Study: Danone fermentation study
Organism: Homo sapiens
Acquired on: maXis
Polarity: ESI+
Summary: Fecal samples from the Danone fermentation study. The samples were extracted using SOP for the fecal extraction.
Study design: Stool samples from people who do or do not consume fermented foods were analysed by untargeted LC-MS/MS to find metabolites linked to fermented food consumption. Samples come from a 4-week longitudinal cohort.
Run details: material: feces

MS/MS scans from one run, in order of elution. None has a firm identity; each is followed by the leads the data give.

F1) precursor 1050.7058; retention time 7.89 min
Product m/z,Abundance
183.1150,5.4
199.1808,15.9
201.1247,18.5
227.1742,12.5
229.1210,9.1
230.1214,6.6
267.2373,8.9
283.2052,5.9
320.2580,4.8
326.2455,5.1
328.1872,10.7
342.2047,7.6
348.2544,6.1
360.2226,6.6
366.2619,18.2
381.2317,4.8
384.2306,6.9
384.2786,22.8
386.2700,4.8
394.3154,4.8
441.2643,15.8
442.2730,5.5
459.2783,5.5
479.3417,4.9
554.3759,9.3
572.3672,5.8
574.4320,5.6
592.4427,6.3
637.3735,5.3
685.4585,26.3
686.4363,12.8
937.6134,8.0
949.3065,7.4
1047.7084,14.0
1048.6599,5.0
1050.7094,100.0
[M+H]+ of C54H95N7O13; probably Surfactin D, CC(C)CCCCCCCCCCC1CC(=O)NC(CCC(=O)O)C(=O)NC(CC(C)C)C(=O)NC(CC(C)C)C(=O)NC(C(C)C)C(=O)NC(CC(=O)O)C(=O)NC(CC(C)C)C(=O)NC(CC(C)C)C(=O)O1 or a near isomer.
Assigned peaks: 199.1808: C11H23N2O+; 229.1210: C13H15N3O+•; 283.2052: C20H27O+; 320.2580: C20H34NO2+; 348.2544: C21H34NO3+; 366.2619: C17H32N7O2+; 381.2317: C27H29N2+; 386.2700: C24H36NO3+; 394.3154: C20H44NO6+; 442.2730: C30H36NO2+; 479.3417: C34H43N2+; 685.4585: C31H65N4O12+; 686.4363: C38H60N3O8+; 1050.7094: C54H96N7O13+ precursor

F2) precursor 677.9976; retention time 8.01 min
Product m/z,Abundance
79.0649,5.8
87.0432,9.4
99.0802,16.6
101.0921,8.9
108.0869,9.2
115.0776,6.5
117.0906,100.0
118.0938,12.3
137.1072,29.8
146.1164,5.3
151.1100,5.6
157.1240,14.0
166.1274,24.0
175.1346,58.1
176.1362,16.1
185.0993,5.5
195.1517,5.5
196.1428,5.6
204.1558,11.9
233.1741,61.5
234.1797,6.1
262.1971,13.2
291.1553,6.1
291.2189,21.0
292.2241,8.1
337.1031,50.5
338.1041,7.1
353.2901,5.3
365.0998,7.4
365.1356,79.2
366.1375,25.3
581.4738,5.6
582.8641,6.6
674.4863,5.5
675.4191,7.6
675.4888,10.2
Low-mass fragments fit 137.1072 C8H13N2+, 117.0906 C6H13O2+, 99.0802 C6H11O+. Formula: undetermined. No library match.

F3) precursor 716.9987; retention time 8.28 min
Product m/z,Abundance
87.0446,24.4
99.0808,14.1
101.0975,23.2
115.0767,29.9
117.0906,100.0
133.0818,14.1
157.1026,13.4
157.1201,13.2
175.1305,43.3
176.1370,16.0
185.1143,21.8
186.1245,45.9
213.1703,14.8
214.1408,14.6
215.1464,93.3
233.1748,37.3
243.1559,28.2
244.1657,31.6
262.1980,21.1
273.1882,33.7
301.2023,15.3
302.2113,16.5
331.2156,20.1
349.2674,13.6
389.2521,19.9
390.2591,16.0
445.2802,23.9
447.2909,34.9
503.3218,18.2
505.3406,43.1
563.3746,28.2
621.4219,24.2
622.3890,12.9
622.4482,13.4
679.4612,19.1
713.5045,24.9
Low-mass fragments fit 117.0906 C6H13O2+, 99.0808 C6H11O+, 87.0446 C4H7O2+. Formula: undetermined. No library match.

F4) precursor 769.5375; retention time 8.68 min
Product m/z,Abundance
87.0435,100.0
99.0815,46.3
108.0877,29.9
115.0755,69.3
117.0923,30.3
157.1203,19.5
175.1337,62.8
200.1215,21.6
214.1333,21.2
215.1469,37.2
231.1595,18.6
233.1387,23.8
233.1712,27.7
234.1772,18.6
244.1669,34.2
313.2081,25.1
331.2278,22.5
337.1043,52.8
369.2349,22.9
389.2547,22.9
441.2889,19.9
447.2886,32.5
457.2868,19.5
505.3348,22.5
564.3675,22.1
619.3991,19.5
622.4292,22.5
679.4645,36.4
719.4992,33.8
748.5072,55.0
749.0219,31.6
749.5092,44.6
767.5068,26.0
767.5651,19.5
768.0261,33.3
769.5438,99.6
Low-mass fragments fit 115.0755 C6H11O2+, 87.0435 C4H7O2+. Formula: undetermined. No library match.

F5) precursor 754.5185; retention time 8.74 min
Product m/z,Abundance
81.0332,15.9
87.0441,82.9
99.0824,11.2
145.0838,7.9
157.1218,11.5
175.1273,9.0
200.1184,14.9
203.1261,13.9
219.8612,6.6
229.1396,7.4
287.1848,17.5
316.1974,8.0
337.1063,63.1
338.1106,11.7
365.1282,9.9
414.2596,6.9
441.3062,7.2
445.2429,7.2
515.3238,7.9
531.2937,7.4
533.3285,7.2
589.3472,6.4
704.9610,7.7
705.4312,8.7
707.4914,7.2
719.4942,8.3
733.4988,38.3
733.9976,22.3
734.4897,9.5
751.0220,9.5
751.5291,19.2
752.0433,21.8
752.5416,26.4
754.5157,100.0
Low-mass fragments fit 87.0441 C4H7O2+, 81.0332 C5H5O+. Formula: undetermined. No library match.

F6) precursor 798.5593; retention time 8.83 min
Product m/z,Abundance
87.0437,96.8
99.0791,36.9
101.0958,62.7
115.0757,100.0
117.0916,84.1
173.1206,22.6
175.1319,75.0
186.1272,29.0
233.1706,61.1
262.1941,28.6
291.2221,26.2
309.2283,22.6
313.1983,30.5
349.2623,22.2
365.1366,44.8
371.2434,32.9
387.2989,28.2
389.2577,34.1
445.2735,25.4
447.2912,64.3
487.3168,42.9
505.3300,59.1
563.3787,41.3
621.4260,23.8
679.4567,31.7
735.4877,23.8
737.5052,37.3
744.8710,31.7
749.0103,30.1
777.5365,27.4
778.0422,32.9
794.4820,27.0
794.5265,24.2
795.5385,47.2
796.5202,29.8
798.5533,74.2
Low-mass fragments fit 115.0757 C6H11O2+, 101.0958 C6H13O+, 87.0437 C4H7O2+. Formula: undetermined. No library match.

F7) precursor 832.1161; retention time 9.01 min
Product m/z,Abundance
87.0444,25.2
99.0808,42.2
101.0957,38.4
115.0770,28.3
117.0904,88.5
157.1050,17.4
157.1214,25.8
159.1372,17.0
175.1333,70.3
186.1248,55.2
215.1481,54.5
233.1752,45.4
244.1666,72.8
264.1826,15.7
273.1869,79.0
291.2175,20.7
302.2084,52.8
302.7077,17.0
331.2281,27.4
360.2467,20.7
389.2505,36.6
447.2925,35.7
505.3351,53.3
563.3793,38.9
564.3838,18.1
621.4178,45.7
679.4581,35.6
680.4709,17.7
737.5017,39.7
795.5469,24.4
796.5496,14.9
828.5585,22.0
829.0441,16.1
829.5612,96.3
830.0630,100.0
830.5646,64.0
Low-mass fragments fit 101.0957 C6H13O+, 99.0808 C6H11O+, 87.0444 C4H7O2+. Formula: undetermined. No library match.

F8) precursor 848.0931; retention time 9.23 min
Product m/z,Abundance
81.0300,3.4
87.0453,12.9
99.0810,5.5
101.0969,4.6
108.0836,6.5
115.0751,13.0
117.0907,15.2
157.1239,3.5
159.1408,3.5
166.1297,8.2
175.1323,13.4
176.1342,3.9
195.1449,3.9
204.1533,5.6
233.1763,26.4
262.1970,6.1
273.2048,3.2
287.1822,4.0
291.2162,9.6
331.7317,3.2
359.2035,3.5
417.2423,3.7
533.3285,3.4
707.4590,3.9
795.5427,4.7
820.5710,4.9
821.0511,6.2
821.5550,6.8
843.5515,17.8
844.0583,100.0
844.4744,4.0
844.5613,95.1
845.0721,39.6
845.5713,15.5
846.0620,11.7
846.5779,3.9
Low-mass fragments fit 117.0907 C6H13O2+, 115.0751 C6H11O2+. Formula: undetermined. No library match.

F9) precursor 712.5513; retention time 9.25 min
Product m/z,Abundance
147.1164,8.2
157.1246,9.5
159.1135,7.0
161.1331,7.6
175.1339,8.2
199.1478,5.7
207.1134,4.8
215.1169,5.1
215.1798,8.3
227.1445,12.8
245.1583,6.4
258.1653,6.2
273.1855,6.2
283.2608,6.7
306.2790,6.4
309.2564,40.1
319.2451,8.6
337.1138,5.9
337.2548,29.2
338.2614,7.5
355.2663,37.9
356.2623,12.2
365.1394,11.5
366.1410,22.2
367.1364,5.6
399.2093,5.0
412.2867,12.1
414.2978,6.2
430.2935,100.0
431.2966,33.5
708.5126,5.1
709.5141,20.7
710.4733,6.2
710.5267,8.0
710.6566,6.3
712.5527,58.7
The ion is C44H74NO6+. A better scan would help confirm this.

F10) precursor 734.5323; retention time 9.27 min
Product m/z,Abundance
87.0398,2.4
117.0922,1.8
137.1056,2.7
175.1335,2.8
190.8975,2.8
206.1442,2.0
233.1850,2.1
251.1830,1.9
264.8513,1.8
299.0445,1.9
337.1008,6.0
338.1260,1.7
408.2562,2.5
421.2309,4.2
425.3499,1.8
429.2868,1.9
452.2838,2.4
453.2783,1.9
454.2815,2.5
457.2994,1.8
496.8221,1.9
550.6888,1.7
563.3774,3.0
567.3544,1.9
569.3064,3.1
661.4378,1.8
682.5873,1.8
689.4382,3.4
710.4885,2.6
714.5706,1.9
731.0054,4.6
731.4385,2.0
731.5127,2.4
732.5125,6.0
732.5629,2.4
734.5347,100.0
Tentative composition C44H73NNaO6+. This ion alone may not settle the call.

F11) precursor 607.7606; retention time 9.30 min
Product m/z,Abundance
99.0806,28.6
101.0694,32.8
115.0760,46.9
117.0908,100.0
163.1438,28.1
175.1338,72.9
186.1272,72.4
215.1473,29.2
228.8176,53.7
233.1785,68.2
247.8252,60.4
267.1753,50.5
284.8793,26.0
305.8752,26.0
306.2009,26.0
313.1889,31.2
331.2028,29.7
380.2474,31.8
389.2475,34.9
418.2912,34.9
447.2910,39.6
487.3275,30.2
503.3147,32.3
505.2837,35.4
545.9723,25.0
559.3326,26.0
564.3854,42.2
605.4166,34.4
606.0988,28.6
Low-mass fragments fit 163.1438 C7H19N2O2+, 117.0908 C6H13O2+, 99.0806 C6H11O+. Formula: undetermined. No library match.

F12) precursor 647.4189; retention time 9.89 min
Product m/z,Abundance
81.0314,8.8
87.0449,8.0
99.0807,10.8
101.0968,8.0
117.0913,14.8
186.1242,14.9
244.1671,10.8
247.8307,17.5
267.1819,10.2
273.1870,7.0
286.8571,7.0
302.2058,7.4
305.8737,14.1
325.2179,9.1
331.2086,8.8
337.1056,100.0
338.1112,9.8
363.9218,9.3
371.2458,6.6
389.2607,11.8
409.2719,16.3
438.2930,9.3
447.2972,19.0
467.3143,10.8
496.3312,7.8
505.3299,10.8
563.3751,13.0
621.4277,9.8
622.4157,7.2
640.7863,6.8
Low-mass fragments fit 117.0913 C6H13O2+, 99.0807 C6H11O+. Formula: undetermined. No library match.

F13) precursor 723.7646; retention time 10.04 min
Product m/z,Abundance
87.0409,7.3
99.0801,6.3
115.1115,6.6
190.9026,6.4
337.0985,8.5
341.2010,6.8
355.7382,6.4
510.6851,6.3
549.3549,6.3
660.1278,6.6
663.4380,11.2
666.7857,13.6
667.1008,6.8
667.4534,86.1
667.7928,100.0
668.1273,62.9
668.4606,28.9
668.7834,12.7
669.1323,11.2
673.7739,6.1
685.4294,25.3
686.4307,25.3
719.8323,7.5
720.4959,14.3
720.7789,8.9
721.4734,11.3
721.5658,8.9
Low-mass fragments fit 115.1115 C7H15O+, 99.0801 C6H11O+. Formula: undetermined. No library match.

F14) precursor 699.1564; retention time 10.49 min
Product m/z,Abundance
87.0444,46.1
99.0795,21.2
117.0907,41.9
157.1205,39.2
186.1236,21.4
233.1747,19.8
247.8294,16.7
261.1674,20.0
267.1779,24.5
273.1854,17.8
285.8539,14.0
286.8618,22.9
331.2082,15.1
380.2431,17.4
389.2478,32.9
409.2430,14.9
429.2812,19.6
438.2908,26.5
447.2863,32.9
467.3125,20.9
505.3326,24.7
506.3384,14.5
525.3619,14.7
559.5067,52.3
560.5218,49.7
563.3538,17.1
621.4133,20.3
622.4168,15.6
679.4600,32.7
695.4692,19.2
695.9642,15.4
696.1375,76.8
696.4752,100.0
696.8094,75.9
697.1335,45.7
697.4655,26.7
Low-mass fragments fit 117.0907 C6H13O2+, 87.0444 C4H7O2+. Formula: undetermined. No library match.

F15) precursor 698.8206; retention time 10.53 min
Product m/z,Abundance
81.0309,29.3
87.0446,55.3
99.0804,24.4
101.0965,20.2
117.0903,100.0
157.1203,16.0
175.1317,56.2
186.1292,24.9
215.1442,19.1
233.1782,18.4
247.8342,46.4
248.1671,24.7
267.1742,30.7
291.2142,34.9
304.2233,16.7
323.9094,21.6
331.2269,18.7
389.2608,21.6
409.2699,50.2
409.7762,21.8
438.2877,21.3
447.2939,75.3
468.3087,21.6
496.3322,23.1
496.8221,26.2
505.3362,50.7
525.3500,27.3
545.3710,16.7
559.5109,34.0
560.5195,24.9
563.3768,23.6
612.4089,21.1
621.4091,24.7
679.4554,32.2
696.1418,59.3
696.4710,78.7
Low-mass fragments fit 101.0965 C6H13O+, 99.0804 C6H11O+, 87.0446 C4H7O2+. Formula: undetermined. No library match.

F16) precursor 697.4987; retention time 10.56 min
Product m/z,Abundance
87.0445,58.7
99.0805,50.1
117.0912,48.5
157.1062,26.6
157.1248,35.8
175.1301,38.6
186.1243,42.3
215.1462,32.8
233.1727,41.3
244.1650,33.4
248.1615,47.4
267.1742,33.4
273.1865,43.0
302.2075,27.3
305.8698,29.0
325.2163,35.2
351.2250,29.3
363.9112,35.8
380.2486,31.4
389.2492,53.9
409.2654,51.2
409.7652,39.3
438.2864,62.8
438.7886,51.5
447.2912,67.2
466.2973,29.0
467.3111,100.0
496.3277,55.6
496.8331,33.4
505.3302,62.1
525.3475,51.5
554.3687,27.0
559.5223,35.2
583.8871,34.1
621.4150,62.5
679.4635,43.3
Low-mass fragments fit 117.0912 C6H13O2+, 99.0805 C6H11O+, 87.0445 C4H7O2+. Formula: undetermined. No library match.
